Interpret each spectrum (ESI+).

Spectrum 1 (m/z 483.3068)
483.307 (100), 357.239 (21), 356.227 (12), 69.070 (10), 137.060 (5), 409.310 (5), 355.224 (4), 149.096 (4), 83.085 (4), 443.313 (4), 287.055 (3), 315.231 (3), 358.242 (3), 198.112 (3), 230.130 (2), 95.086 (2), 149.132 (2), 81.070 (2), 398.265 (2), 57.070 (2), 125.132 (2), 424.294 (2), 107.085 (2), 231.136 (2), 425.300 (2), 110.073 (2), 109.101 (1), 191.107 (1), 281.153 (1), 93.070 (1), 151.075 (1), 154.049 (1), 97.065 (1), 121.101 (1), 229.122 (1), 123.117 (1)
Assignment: Best ion formula, uncertain: C28H44NaO5+. This ion alone may not settle the call. (p = 0.57). tR 8.2 min.
Peak assignments: 57.070 C4H9+; 69.070 C5H9+; 81.070 C6H9+; 83.085 C6H11+; 93.070 C7H9+; 95.086 C7H11+; 97.065 C6H9O+; 107.085 C8H11+; 109.101 C8H13+; 123.117 C9H15+; 125.132 C9H17+; 137.060 C8H9O2+; 149.096 C10H13O+; 149.132 C11H17+; 151.075 C9H11O2+; 191.107 C12H15O2+; 229.122 C15H17O2+; 230.130 C15H18O2+•; 315.231 C21H31O2+ (loss of C7H13NaO3); 355.224 C21H32NaO3+ (loss of C7H12O2); 357.239 C21H34NaO3+ (loss of C7H10O2); 409.310 C28H41O2+ (loss of H3NaO3); 483.307 C28H44NaO5+ precursor

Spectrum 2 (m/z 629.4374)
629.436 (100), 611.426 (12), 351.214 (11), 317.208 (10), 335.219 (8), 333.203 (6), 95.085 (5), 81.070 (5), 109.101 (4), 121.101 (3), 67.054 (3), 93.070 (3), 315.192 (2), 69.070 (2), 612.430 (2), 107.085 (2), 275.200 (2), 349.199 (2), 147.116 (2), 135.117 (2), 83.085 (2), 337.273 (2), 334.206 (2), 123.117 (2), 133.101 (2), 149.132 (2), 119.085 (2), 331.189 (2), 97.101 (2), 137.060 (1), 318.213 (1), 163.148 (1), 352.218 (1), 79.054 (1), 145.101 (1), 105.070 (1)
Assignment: Likely formula C36H62O7 ([M+Na]+, ion C36H62NaO7+). Likely class: Fatty Acyls. A better scan would help confirm this. (p = 0.82). tR 8.2 min.
Peak assignments: 67.054 C5H7+; 69.070 C5H9+; 79.054 C6H7+; 81.070 C6H9+; 83.085 C6H11+; 93.070 C7H9+; 95.085 C7H11+; 97.101 C7H13+; 105.070 C8H9+; 107.085 C8H11+; 109.101 C8H13+; 119.085 C9H11+; 123.117 C9H15+; 133.101 C10H13+; 135.117 C10H15+; 137.060 C8H9O2+; 145.101 C11H13+; 147.116 C11H15+; 149.132 C11H17+; 163.148 C12H19+; 275.200 C18H27O2+; 315.192 C18H28NaO3+; 317.208 C18H30NaO3+; 333.203 C18H30NaO4+; 335.219 C18H32NaO4+; 337.273 C21H37O3+; 349.199 C18H30NaO5+; 351.214 C18H32NaO5+; 611.426 C36H60NaO6+ (loss of H2O); 629.436 C36H62NaO7+ precursor

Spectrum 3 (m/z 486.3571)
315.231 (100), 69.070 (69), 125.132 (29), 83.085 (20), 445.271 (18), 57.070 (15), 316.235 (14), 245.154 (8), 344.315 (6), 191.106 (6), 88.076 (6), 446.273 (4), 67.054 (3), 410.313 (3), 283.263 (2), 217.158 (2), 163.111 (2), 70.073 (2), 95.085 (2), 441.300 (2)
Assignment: Best ion formula, uncertain: C30H48NO4+. (p = 0.81). tR 8.2 min.
Peak assignments: 57.070 C4H9+; 69.070 C5H9+; 83.085 C6H11+; 125.132 C9H17+; 191.106 C12H15O2+; 245.154 C16H21O2+; 315.231 C21H31O2+ (loss of C9H17NO2); 344.315 C20H42NO3+ (loss of C10H6O)

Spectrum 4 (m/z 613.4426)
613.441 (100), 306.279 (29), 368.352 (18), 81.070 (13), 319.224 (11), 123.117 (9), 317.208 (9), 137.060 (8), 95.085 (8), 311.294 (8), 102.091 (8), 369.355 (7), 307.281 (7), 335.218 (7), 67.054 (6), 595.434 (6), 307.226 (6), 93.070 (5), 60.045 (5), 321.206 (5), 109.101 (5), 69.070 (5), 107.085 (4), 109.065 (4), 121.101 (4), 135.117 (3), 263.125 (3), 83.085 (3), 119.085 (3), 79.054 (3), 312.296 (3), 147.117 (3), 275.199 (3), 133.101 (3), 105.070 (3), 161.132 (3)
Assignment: Best ion formula, uncertain: C36H62NaO6+. (p = 0.55). tR 8.2 min.
Peak assignments: 67.054 C5H7+; 69.070 C5H9+; 79.054 C6H7+; 81.070 C6H9+; 83.085 C6H11+; 93.070 C7H9+; 95.085 C7H11+; 105.070 C8H9+; 107.085 C8H11+; 109.065 C7H9O+; 109.101 C8H13+; 119.085 C9H11+; 123.117 C9H15+; 133.101 C10H13+; 135.117 C10H15+; 137.060 C8H9O2+; 147.117 C11H15+; 161.132 C12H17+; 263.125 C13H20NaO4+; 307.226 C19H31O3+; 311.294 C20H39O2+; 317.208 C18H30NaO3+; 319.224 C18H32NaO3+; 321.206 C19H29O4+; 335.218 C18H32NaO4+; 595.434 C36H60NaO5+ (loss of H2O); 613.441 C36H62NaO6+ precursor
Possible structures for C36H62O6 [M+Na]+ (probability): 19% CCCCC=CCCC=CCCCCCCCC(=O)OOOOC(=O)CCCCCCCC=CCCC=CCCCC; 81% something else

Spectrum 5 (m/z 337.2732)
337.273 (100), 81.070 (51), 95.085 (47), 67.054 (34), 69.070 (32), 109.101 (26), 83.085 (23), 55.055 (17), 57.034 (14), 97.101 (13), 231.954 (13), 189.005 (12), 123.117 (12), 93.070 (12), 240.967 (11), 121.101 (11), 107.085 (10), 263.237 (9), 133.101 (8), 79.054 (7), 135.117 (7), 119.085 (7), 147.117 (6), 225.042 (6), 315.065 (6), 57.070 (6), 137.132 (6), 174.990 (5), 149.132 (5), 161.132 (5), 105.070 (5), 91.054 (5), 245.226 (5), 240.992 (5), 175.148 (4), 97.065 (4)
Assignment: A weak lead: MG 18:2, C21H38O4, [M+H-H2O]+. (p = 0.69). tR 8.2 min.
Peak assignments: 55.055 C4H7+; 57.034 C3H5O+; 57.070 C4H9+; 67.054 C5H7+; 69.070 C5H9+; 79.054 C6H7+; 81.070 C6H9+; 83.085 C6H11+; 91.054 C7H7+; 93.070 C7H9+; 95.085 C7H11+; 97.065 C6H9O+; 97.101 C7H13+; 105.070 C8H9+; 107.085 C8H11+; 109.101 C8H13+; 119.085 C9H11+; 123.117 C9H15+; 133.101 C10H13+; 135.117 C10H15+; 137.132 C10H17+; 147.117 C11H15+ (loss of C10H22O3); 149.132 C11H17+ (loss of C10H20O3); 161.132 C12H17+ (loss of C9H20O3); 175.148 C13H19+ (loss of C8H18O3); 245.226 C18H29+ (loss of C3H8O3); 263.237 C18H31O+ (loss of C3H6O2); 337.273 C21H37O3+ precursor

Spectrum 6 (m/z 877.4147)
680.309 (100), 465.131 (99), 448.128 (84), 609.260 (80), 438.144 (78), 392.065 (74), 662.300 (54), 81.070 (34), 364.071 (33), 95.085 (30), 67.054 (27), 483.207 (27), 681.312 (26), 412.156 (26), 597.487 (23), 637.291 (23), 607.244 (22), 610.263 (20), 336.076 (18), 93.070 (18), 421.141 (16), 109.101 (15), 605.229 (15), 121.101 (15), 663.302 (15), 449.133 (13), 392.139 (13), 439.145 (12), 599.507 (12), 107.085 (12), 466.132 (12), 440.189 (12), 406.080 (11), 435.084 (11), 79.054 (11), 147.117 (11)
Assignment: Fragments with one fitting formula: 147.117 C11H15+, 109.101 C8H13+, 107.085 C8H11+, 95.085 C7H11+, 93.070 C7H9+, 81.070 C6H9+, 79.054 C6H7+, 67.054 C5H7+. Formula: undetermined. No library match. tR 8.2 min.

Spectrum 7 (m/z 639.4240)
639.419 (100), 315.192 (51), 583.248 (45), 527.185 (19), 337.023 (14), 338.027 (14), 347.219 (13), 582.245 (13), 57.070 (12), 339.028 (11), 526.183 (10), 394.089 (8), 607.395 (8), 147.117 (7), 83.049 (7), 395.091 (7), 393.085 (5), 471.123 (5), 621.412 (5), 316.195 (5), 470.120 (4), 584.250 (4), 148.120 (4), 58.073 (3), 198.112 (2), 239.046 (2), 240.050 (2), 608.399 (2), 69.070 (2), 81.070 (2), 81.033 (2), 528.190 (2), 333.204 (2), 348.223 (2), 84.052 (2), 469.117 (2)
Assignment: Best ion formula, uncertain: C37H60NaO7+. A better scan would help confirm this. tR 8.2 min.

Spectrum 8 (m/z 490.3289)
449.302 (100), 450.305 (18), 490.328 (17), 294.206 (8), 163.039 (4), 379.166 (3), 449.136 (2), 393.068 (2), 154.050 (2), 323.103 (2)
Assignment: Best ion formula, uncertain: C30H45NNaO3+. This ion alone may not settle the call. (p = 0.71). tR 8.3 min.
Peak assignments: 294.206 C17H28NO3+ (loss of C13H17Na); 449.302 C28H42NaO3+ (loss of C2H3N); 490.328 C30H45NNaO3+ precursor

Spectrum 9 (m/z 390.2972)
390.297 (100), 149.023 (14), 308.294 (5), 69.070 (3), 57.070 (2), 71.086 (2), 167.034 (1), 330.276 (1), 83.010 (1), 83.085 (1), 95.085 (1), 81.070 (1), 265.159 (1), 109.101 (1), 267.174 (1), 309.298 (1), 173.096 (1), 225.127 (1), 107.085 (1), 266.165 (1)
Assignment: Best ion formula, uncertain: C22H41NNaO3+. tR 8.3 min.

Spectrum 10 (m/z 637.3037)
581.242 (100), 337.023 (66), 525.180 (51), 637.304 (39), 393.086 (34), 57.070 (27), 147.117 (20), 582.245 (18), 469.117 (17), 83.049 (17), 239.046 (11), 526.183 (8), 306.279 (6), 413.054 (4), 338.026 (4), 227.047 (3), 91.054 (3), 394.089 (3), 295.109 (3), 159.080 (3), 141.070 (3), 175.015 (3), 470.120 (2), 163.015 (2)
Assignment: Best ion formula, uncertain: C33H51O8P2+. (p = 0.58). tR 8.3 min.
Peak assignments: 57.070 C4H9+; 83.049 C5H7O+; 147.117 C11H15+; 239.046 C11H12O4P+; 337.023 C11H15O8P2+; 393.086 C15H23O8P2+; 469.117 C21H27O8P2+ (loss of C12H24); 525.180 C25H35O8P2+ (loss of C8H16); 581.242 C29H43O8P2+ (loss of C4H8); 637.304 C33H51O8P2+ precursor
Possible structures for C33H50O8P2 [M+H]+ (probability): 47% CC(C)(C)c1ccc(OP2(=O)OCC3(CO2)COP(=O)(Oc2ccc(C(C)(C)C)cc2C(C)(C)C)OC3)c(C(C)(C)C)c1; 53% something else

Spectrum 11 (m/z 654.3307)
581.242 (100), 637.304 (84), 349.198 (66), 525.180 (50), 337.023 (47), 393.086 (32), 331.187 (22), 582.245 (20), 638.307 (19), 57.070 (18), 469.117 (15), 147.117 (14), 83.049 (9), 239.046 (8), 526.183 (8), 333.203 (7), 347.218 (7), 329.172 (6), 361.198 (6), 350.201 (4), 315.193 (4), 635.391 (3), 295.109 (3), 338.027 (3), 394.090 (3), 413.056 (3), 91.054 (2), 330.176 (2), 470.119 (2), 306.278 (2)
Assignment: Best ion formula, uncertain: C33H54NO8P2+. (p = 0.65). tR 8.3 min.
Peak assignments: 57.070 C4H9+; 83.049 C5H7O+; 147.117 C11H15+; 239.046 C11H12O4P+; 337.023 C11H15O8P2+; 393.086 C15H23O8P2+; 469.117 C21H27O8P2+ (loss of C12H27N); 525.180 C25H35O8P2+ (loss of C8H19N); 581.242 C29H43O8P2+ (loss of C4H11N); 637.304 C33H51O8P2+ (loss of NH3)
Possible structures for C33H50O8P2 [M+NH4]+ (probability): 43% CC(C)(C)c1ccc(OP2(=O)OCC3(CO2)COP(=O)(Oc2ccc(C(C)(C)C)cc2C(C)(C)C)OC3)c(C(C)(C)C)c1; 57% something else

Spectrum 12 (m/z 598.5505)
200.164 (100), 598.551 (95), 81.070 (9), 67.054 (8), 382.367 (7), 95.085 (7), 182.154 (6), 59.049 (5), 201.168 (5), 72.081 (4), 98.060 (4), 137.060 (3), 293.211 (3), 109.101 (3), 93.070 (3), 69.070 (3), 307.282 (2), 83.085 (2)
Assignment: Best ion formula, uncertain: C35H72N3O4+. (p = 0.50). tR 8.3 min.
Peak assignments: 59.049 C3H7O+; 67.054 C5H7+; 81.070 C6H9+; 95.085 C7H11+; 182.154 C11H20NO+; 200.164 C11H22NO2+; 382.367 C24H48NO2+; 598.551 C35H72N3O4+ precursor

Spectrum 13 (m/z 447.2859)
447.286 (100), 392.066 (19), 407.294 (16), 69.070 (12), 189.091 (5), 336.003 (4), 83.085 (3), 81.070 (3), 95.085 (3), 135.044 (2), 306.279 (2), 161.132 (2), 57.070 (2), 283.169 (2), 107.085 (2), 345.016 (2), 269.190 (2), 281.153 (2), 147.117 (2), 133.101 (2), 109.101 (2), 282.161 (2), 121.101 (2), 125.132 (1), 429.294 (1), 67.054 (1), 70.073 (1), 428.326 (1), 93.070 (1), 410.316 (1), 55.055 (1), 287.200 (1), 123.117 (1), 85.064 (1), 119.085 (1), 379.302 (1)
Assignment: Fragments with one fitting formula: 161.132 C12H17+, 147.117 C11H15+, 133.101 C10H13+, 125.132 C9H17+, 123.117 C9H15+, 119.085 C9H11+, 109.101 C8H13+, 107.085 C8H11+, 95.085 C7H11+, 93.070 C7H9+, 85.064 C5H9O+, 83.085 C6H11+, 81.070 C6H9+, 69.070 C5H9+, 67.054 C5H7+, 57.070 C4H9+, 55.055 C4H7+. Formula: undetermined. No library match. tR 8.3 min.

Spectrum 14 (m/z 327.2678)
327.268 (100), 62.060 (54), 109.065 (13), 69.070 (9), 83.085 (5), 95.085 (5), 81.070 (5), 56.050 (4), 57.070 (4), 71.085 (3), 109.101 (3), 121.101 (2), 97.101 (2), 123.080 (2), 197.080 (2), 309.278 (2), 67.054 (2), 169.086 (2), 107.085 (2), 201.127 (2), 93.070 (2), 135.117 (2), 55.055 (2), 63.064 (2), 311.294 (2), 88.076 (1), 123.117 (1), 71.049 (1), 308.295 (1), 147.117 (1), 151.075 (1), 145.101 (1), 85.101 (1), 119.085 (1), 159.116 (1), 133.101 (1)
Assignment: Fragments with one fitting formula: 109.065 C7H9O+, 95.085 C7H11+, 83.085 C6H11+, 81.070 C6H9+, 71.085 C5H11+, 69.070 C5H9+, 62.060 C2H8NO+, 57.070 C4H9+, 56.050 C3H6N+. Formula: undetermined. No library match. tR 8.3 min.

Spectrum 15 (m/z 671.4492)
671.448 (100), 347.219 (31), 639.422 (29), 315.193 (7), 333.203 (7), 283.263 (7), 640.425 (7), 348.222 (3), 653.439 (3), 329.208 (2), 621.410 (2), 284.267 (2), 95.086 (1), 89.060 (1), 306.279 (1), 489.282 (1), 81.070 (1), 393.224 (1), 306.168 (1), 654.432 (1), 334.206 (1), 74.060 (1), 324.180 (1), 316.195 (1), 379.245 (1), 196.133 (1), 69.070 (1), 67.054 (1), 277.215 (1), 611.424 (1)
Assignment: Best ion formula, uncertain: C38H64NaO8+. A better scan would help confirm this. (p = 0.88). tR 8.3 min.
Peak assignments: 95.086 C7H11+; 283.263 C18H35O2+; 315.193 C18H28NaO3+; 329.208 C19H30NaO3+; 333.203 C18H30NaO4+; 347.219 C19H32NaO4+; 639.422 C37H60NaO7+ (loss of CH4O); 653.439 C38H62NaO7+ (loss of H2O); 671.448 C38H64NaO8+ precursor

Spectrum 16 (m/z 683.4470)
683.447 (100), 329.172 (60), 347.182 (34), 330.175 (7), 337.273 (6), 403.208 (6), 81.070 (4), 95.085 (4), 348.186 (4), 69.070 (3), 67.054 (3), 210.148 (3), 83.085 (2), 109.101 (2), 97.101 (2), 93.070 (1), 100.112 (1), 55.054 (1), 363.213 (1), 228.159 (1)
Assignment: Fragments with one fitting formula: 95.085 C7H11+, 81.070 C6H9+, 69.070 C5H9+. Formula: undetermined. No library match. tR 8.3 min.

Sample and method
Species: Alternaria
Instrument: Q Exactive
This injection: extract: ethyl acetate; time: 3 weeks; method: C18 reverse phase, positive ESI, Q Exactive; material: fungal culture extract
Project: Chemical and Genetic Fungal Diversity
